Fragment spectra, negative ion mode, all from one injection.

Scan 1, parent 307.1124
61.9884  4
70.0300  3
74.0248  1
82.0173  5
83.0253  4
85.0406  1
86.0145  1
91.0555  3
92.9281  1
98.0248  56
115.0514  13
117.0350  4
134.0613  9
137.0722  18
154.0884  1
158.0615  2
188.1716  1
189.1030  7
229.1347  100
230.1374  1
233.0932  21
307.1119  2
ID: [M-H]- of C15H20N2O3S, probably benzylpenilloic acid, CC1(C)SC(CNC(=O)Cc2ccccc2)NC1C(=O)O. Confidence 0.78. Observed at 3.4 min. Energy setting: 77.
Chance of each structure for C15H20N2O3S [M-H]-: benzylpenilloic acid, CC1(C)SC(CNC(=O)Cc2ccccc2)NC1C(=O)O, p=78%; other, p=22%
Peak assignments: 307.1119 C15H19N2O3S- precursor; 233.0932 C12H13N2O3- (loss of C3H6S); 229.1347 C14H17N2O- (loss of CH2O2S); 189.1030 C11H13N2O-; 137.0722 C7H9N2O-; 134.0613 C8H8NO- (*NC(=O)Cc1ccccc1); 117.0350 C8H5O- (*C(=O)Cc1ccccc1); 115.0514 C4H7N2O2-; 98.0248 C4H4NO2-

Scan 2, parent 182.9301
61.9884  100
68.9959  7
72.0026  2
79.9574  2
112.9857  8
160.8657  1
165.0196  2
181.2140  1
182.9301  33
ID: Likely inorganic or metal-containing ion. Confidence 0.80. Observed at 3.4 min. Energy setting: 77.

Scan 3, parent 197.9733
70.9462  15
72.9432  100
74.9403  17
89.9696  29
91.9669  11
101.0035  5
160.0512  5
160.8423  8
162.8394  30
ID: Likely inorganic or metal-containing ion. Confidence 0.80. Observed at 3.4 min. Energy setting: 77.

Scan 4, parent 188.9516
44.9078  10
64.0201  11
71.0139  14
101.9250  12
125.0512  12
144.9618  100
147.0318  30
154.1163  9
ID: Ion C7H3Cl2O2-, likely [M-H]- of C7H4Cl2O2; structure open. Class: Benzene and substituted derivatives. A better scan would help confirm this. Confidence 0.92. Observed at 3.5 min. Energy setting: 77.
Chance of each structure for C7H4Cl2O2 [M-H]-: 2,4-Dichlorobenzoic acid, O=C(O)c1ccc(Cl)cc1Cl, p=44%; 3,4-dichlorobenzoic acid, O=C(O)c1ccc(Cl)c(Cl)c1, p=10%; 2,5-dichlorobenzoic acid, O=C(O)c1cc(Cl)ccc1Cl, p=8%; other, p=38%
Peak assignments: 144.9618 C6H3Cl2- (loss of CO2); 71.0139 C3H3O2-

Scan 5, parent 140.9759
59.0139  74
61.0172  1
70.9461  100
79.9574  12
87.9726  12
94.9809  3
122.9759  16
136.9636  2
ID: Likely inorganic or metal-containing ion. Confidence 0.80. Observed at 3.4 min. Energy setting: 77.

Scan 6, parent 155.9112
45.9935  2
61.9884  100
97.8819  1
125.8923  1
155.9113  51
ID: Likely inorganic or metal-containing ion. A better scan would help confirm this. Confidence 0.78. Observed at 3.4 min. Energy setting: 77.

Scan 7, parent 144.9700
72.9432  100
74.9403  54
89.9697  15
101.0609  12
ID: Likely inorganic or metal-containing ion. Confidence 0.80. Observed at 3.5 min. Energy setting: 77.

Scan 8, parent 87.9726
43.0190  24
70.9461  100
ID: Likely inorganic or metal-containing ion. A better scan would help confirm this. Confidence 0.78. Observed at 3.4 min. Energy setting: 77.

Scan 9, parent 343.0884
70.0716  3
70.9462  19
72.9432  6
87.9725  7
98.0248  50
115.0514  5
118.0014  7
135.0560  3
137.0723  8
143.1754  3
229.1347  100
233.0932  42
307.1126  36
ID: [M+Cl]- of C15H20N2O3S, probably benzylpenilloic acid, CC1(C)SC(CNC(=O)Cc2ccccc2)NC1C(=O)O. Another ion of the same compound would help confirm this. Confidence 0.71. Observed at 3.5 min. Energy setting: 77.
Peak assignments: 307.1126 C15H19N2O3S- (loss of HCl); 233.0932 C12H13N2O3-; 229.1347 C14H17N2O-; 137.0723 C7H9N2O-; 115.0514 C4H7N2O2-; 98.0248 C4H4NO2-

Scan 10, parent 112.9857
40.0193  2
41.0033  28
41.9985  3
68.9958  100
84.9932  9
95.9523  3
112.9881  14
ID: [M-H]- of C2HF3O2, probably Trifluoroacetic acid, O=C(O)C(F)(F)F. Confidence 0.81. Observed at 3.4 min. Energy setting: 77.
Chance of each structure for C2HF3O2 [M-H]-: Trifluoroacetic acid, O=C(O)C(F)(F)F, p=81%; other, p=19%
Peak assignments: 68.9958 CF3- (loss of CO2)

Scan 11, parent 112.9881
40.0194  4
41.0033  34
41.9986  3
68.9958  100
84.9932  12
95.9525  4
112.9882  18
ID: Ion C4HO4-, likely [M-H]- of C4H2O4; structure open. Observed at 3.4 min. Energy setting: 77.

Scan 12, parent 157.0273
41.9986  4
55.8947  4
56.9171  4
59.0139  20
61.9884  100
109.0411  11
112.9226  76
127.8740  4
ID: Likely inorganic or metal-containing ion. A better scan would help confirm this. Confidence 0.78. Observed at 3.5 min. Energy setting: 77.

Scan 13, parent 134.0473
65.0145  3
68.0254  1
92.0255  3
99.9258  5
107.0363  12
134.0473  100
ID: [M-H]- of C5H5N5, probably Adenine, Nc1nc[nH]c2ncnc1-2. Confidence 0.75. Observed at 3.5 min. Energy setting: 77.
Chance of each structure for C5H5N5 [M-H]-: Adenine, Nc1nc[nH]c2ncnc1-2, p=75%; other, p=25%
Peak assignments: 134.0473 C5H4N5- precursor; 107.0363 C4H3N4- (loss of HCN); 92.0255 C4H2N3- (loss of CH2N2); 65.0145 C3HN2- (loss of C2H3N3)

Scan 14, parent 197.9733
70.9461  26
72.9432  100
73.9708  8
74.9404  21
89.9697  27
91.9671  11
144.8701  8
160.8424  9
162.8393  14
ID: Likely inorganic or metal-containing ion. Confidence 0.80. Observed at 3.4 min. Energy setting: 77.

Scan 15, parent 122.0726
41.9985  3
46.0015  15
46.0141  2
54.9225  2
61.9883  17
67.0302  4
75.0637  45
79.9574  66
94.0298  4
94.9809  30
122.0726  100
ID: By mass alone: 67.0302 C3H3N2-. Formula: undetermined. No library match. Observed at 3.4 min. Energy setting: 77.

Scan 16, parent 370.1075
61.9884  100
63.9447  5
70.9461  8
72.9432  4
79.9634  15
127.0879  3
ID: Ion formula probably C15H20N3O6S-. A better scan would help confirm this. Confidence 0.76. Observed at 3.4 min. Energy setting: 77.

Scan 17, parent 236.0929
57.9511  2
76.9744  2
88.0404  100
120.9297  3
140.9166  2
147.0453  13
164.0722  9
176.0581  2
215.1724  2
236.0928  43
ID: Likely N-lactoyl-phenylalanine, CC(O)C(=O)NC(Cc1ccccc1)C(=O)O or a close isomer (C12H15NO4, [M-H]-). Confidence 0.72. Observed at 3.4 min. Energy setting: 77.
Chance of each structure for C12H15NO4 [M-H]-: N-lactoyl-phenylalanine, CC(O)C(=O)NC(Cc1ccccc1)C(=O)O, p=47%; 1-carboxyethylphenylalanine, CC(NC(Cc1ccccc1)C(=O)O)C(=O)O, p=11%; 2-[(2-methoxyacetyl)amino]-3-phenylpropanoic acid, COCC(=O)NC(Cc1ccccc1)C(=O)O, p=3%; other, p=39%
Peak assignments: 236.0928 C12H14NO4- precursor; 164.0722 C9H10NO2- (loss of C3H4O2); 147.0453 C9H7O2- (loss of C3H7NO2); 88.0404 C3H6NO2-

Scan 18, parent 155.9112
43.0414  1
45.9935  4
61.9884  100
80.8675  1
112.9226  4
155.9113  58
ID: Likely inorganic or metal-containing ion. A better scan would help confirm this. Confidence 0.78. Observed at 3.5 min. Energy setting: 77.

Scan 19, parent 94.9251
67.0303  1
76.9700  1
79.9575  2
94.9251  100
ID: Likely inorganic or metal-containing ion. A better scan would help confirm this. Confidence 0.78. Observed at 3.4 min. Energy setting: 77.

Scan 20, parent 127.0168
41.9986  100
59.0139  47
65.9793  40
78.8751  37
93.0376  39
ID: Ion formula probably C3H8ClO3-. Observed at 3.4 min. Energy setting: 77.

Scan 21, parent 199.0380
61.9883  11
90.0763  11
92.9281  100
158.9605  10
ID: Likely inorganic or metal-containing ion. Confidence 0.65. Observed at 3.4 min. Energy setting: 77.

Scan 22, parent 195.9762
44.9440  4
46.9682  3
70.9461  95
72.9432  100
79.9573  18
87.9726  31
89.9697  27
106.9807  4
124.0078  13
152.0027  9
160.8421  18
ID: Likely inorganic or metal-containing ion. Confidence 0.80. Observed at 3.4 min. Energy setting: 77.

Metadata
Organism: Mus musculus
Acquired on: Thermo orbitrap exploris 240
Run details: time: 24 h; genotype: MBC knockout; treatment: 13C-labelled BCAA (Leu, Ile, Val) tracer; material: differentiated brown adipocytes; chromatography: HILIC; ACQUITY UPLC BEH Amide (100 × 2.1mm, 1.7um); Cell
Study: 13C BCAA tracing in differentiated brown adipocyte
